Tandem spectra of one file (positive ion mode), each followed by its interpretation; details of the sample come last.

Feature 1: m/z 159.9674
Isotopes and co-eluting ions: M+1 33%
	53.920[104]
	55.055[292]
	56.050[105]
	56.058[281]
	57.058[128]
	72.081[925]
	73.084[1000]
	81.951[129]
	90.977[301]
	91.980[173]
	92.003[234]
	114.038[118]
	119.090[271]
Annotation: No annotation. RT = 11.7 min CE 53.

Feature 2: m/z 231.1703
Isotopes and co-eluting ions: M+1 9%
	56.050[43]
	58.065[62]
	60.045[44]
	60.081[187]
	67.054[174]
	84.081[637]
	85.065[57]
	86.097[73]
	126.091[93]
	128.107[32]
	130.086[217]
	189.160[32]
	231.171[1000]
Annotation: Likely (5-acetamido-5-carboxypentyl)-trimethylazanium, CC(=O)NC(CCCC[N+](C)(C)C)C(=O)O (C11H23N2O3, [M]+). Class: Carboxylic acids and derivatives. Estimated probability 0.76. RT = 11.7 min CE 53.
Peak formulas, by exact mass: m/z 56.050 C3H6N+ (loss of C8H17NO3); m/z 58.065 C3H8N+ dimethyliminium; m/z 60.045 C2H6NO+ (loss of C9H17NO2); m/z 60.081 C3H10N+ protonated trimethylamine; m/z 67.054 C5H7+ (loss of C6H16N2O3); m/z 84.081 C5H10N+ (loss of C6H13NO3); m/z 85.065 C5H9O+ (loss of C6H14N2O2); m/z 86.097 C5H12N+ (loss of C6H11NO3); m/z 126.091 C7H12NO+ (loss of C4H11NO2); m/z 128.107 C7H14NO+ (loss of C4H9NO2); m/z 130.086 C6H12NO2+ (loss of C5H11NO); m/z 189.160 C9H21N2O2+ (loss of C2H2O); m/z 231.171 C11H23N2O3+ (precursor)
Chance of each structure for C11H23N2O3 [M]+: (5-acetamido-5-carboxypentyl)-trimethylazanium, CC(=O)NC(CCCC[N+](C)(C)C)C(=O)O, p=0.76; other, p=0.24

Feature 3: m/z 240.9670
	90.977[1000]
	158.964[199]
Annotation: Reads as inorganic or metal-containing ion. Estimated probability 0.80. RT = 11.7 min CE 53.

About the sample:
Sample origin: Mus musculus
Instrument: Thermo Q Exactive Orbitrap
Study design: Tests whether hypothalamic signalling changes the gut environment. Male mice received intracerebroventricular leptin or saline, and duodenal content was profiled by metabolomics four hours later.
Material: duodenum intestinal content
Treatment: intracerebroventricular leptin
Time: 4 h after injection
Dose: 3 µg per mouse
Run details: sample source: Intestinal content
Title: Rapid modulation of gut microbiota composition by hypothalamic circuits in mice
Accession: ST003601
